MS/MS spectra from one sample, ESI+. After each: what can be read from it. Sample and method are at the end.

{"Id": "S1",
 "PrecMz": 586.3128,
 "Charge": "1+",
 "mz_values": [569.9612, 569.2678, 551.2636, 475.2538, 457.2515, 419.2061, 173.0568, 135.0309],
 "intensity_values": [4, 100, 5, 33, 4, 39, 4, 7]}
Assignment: Ion formula C36H44NO6+; adduct and structure open. A better scan would help confirm this. Some main peaks are unassigned, so the spectrum may be mixed. Observed at 757 s.

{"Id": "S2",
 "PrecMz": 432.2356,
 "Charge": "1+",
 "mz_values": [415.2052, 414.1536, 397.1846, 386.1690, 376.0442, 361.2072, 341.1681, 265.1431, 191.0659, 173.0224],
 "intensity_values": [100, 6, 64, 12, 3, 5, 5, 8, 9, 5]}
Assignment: Tentative composition C24H34NO6+. A better scan would help confirm this. Observed at 753 s.

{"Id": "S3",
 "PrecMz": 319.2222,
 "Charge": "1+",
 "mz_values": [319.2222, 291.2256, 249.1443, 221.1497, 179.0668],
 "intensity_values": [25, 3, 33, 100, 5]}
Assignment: Ion C18H32NaO3+, likely [M+Na]+ of C18H32O3; structure open. A better scan would help confirm this. Observed at 747 s.
Peak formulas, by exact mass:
- 319.2222: precursor
- 249.1443: C13H22NaO3+ (loss of C5H10)
- 221.1497: C12H22NaO2+ (loss of C6H10O)
- 179.0668: C8H12NaO3+ (loss of C10H20)

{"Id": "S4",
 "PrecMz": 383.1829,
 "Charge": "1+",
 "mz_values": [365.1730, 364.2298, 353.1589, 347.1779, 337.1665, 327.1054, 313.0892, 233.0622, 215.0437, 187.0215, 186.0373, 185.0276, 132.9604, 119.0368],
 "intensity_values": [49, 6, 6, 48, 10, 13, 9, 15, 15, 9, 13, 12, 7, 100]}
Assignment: Tentative composition C23H27O5+. A better scan would help confirm this. Some main peaks are unassigned, so the spectrum may be mixed. Observed at 754 s.

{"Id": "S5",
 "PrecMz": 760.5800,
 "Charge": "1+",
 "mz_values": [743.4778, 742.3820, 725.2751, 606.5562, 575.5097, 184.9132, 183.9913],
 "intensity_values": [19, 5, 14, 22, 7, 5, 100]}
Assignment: Ion C42H83NO8P+, likely [M]+ of C42H83NO8P; structure open. Likely class: Glycerophospholipids. Observed at 746 s.
Peak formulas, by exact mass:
- 606.5562: C35H77NO4P+ (loss of C7H6O4)
- 183.9913: C7H5O4P+•
Candidates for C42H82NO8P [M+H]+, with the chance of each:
- CCCCCCC=CCCCCCCCCCCCC(=O)OC(COC(=O)CCCCCCCCCCCCCCC)COP(=O)(O)OCCNC, p=0.05
- PE-NMe(18:0/18:1(11Z)), CCCCCCC=CCCCCCCCCCC(=O)OC(COC(=O)CCCCCCCCCCCCCCCCC)COP(=O)(O)OCCNC, p=0.04
- PE-NMe(18:0/18:1(9Z)), CCCCCCCCC=CCCCCCCCC(=O)OC(COC(=O)CCCCCCCCCCCCCCCCC)COP(=O)(O)OCCNC, p=0.03
- none of these, p=0.88

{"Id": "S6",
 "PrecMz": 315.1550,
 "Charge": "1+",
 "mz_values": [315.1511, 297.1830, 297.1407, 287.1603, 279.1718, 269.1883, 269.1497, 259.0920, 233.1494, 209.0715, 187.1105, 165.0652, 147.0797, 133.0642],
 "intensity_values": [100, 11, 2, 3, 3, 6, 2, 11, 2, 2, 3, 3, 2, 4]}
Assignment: Mass differences fit CO to 287.1603, CH2O2 to 269.1497, C4H8 to 259.0920. Formula: undetermined. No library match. Observed at 739 s.

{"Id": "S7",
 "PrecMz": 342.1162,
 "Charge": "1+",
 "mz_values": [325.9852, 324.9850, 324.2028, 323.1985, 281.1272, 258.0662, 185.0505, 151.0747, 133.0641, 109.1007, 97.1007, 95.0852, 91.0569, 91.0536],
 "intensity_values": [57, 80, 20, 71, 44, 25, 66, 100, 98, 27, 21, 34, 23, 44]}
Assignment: Low-mass fragments fit 109.1007 C8H13+, 97.1007 C7H13+, 95.0852 C7H11+, 91.0536 C7H7+. Possible markers: 91.0536 (benzyl or tropylium). Formula: undetermined. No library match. Observed at 743 s.

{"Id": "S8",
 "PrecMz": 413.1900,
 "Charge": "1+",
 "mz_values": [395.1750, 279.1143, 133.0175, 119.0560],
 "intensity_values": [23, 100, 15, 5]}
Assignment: Tentative composition C22H30NaO6+. A better scan would help confirm this. Observed at 752 s.

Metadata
Sample origin: Homo sapiens
Acquired on: LTQ Orbitrap Velos
Preparation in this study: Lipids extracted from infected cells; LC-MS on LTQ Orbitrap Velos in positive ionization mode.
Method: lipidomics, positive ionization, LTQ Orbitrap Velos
Time: 36 h post-infection
Treatment: mock infection
Material: cells
Dose: MOI 5
Strain: 2B4
Study: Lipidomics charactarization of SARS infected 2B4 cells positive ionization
